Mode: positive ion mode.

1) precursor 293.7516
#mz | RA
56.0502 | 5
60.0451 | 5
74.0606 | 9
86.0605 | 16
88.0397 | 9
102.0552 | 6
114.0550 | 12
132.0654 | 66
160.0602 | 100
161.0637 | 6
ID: By mass alone: 88.0397 C3H6NO2+, 86.0605 C4H8NO+, 74.0606 C3H8NO+. RT 60 s.

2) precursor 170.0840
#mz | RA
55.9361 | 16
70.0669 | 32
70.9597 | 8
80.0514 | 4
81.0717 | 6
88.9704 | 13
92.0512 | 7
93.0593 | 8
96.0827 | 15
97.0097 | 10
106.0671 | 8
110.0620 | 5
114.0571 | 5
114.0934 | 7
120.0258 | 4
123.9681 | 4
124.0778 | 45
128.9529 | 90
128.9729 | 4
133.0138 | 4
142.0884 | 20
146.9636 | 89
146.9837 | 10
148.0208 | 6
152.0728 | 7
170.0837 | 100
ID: Mass differences fit CO to 142.0884, CH2O2 to 124.0778. RT 289 s.

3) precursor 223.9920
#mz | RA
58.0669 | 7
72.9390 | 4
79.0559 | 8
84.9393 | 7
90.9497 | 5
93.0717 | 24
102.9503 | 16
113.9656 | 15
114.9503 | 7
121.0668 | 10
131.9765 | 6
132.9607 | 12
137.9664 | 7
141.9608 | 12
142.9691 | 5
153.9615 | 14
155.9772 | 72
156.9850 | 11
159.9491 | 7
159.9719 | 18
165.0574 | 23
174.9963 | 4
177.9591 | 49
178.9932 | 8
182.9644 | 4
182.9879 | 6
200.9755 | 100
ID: Likely inorganic or metal-containing ion. RT 348 s.

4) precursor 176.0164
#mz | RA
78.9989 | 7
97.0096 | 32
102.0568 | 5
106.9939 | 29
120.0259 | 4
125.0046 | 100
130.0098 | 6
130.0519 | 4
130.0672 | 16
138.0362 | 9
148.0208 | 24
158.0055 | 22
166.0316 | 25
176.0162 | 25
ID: Mass differences fit H2O to 158.0055, CO to 148.0208. RT 411 s.

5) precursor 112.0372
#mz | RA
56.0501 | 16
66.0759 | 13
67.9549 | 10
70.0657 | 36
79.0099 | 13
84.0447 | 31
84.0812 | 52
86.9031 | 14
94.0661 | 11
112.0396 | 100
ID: No annotation. RT 50 s.

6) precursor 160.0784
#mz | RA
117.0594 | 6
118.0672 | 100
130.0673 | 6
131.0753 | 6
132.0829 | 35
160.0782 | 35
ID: Mass differences fit CO to 132.0829, C2H2O to 118.0672. RT 334 s.

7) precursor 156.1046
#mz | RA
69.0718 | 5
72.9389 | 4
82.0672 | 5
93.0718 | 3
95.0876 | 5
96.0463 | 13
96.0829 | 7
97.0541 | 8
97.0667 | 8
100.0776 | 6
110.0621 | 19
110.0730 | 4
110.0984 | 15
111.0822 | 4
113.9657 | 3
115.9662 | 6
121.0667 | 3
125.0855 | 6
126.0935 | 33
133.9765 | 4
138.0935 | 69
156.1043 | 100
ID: Mass differences fit H2O to 138.0935, CH2O to 126.0935, CH2O2 to 110.0984, C2H6O to 110.0621. RT 305 s.

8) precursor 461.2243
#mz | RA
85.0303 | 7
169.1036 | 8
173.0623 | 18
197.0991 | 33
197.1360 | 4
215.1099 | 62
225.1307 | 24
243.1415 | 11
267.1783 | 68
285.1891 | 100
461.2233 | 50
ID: Ion formula probably C25H31F2N2O4+. RT 443 s.
Annotated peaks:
  173.0623 C5H11F2O4+
  197.0991 C8H15F2O3+
  197.1360 C9H19F2O2+
  215.1099 C8H17F2O4+
  225.1307 C10H19F2O3+
  243.1415 C10H21F2O4+
  285.1891 C19H24FN+•
  461.2233 precursor

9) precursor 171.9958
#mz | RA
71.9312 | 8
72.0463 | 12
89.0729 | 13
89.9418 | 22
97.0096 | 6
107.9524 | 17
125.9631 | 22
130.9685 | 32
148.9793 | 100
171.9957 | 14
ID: Likely inorganic or metal-containing ion. RT 347 s.

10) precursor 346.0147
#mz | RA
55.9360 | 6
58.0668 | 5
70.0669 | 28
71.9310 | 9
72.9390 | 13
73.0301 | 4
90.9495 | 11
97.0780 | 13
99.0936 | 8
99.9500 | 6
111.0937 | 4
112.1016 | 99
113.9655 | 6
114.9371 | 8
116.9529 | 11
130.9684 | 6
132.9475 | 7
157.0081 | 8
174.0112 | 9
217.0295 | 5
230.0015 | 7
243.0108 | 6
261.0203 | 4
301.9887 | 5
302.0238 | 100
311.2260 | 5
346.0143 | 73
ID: Reads as calcium adduct ion (CaC15H13NO4Cl+). RT 490 s.

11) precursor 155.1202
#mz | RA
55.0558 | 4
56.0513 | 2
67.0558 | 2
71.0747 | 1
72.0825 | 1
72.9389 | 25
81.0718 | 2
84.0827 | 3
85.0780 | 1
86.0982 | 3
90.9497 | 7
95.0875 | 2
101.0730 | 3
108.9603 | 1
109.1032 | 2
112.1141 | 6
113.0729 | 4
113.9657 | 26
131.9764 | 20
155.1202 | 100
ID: Mass differences fit C3H6 to 113.0729, HNCO to 112.1141. RT 327 s.

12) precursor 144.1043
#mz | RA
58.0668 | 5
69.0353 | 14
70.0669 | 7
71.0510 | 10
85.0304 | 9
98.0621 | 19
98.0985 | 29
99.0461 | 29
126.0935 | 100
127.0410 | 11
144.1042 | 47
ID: Mass differences fit H2O to 126.0935, C2H7N to 99.0461, CH2O2 to 98.0985, C2H6O to 98.0621. RT 286 s.

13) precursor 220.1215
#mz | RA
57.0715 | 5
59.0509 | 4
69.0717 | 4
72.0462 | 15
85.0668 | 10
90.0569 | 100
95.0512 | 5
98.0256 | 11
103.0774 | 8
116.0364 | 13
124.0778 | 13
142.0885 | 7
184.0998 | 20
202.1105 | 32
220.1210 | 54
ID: Mass differences fit H2O to 202.1105, 2 H2O to 184.0998. RT 286 s.

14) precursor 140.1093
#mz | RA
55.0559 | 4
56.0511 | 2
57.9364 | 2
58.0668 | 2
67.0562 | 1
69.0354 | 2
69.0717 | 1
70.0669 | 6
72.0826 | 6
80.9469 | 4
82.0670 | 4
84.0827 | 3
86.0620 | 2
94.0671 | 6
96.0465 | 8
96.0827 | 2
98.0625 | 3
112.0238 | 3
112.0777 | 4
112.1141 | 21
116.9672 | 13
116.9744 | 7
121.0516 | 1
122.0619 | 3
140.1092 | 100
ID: Mass differences fit CO to 112.1141, C2H4 to 112.0777, C3H6 to 98.0625, C2H6O to 94.0671. RT 298 s.

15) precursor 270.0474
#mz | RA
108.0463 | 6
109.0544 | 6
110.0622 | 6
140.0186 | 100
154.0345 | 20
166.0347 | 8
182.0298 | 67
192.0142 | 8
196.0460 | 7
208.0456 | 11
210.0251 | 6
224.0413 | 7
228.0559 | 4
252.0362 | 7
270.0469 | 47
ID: No annotation. RT 300 s.

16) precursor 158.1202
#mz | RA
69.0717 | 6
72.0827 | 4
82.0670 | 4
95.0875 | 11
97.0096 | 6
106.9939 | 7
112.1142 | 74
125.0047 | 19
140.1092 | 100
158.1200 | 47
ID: Mass differences fit H2O to 140.1092, CH2O2 to 112.1142. RT 297 s.

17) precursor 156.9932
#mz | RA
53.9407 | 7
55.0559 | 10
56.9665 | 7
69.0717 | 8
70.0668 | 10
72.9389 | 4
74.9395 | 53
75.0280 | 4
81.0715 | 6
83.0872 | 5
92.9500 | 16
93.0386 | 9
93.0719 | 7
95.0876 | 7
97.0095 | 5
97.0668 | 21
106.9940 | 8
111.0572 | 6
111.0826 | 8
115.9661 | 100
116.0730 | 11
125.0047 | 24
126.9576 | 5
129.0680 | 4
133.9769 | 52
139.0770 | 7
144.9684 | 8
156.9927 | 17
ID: Likely inorganic or metal-containing ion. RT 365 s.

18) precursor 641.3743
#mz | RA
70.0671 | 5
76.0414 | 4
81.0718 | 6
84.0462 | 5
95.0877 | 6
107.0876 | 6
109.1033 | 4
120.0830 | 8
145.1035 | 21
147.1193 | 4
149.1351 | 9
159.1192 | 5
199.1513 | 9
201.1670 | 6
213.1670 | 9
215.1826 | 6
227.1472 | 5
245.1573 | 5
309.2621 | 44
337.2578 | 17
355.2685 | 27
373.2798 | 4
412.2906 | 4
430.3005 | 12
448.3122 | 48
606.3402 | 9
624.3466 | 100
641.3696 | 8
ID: Ranked ion formulas (unconfirmed): C41H51F2N2S+, score 0.11. RT 361 s.

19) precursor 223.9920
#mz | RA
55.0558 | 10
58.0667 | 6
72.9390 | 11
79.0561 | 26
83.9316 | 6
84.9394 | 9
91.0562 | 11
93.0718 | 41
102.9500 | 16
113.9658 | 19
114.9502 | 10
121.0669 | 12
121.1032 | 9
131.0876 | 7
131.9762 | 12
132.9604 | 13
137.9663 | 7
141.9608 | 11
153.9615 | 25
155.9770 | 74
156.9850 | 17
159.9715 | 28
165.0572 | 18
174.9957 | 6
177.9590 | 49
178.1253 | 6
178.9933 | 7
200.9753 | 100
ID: Likely inorganic or metal-containing ion. RT 401 s.

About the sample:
Organism or sample type: Homo sapiens
Study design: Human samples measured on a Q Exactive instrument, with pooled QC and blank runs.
Method: Q Exactive
Data set: data grenoble-08-06-2020-blabla
Keywords: chu
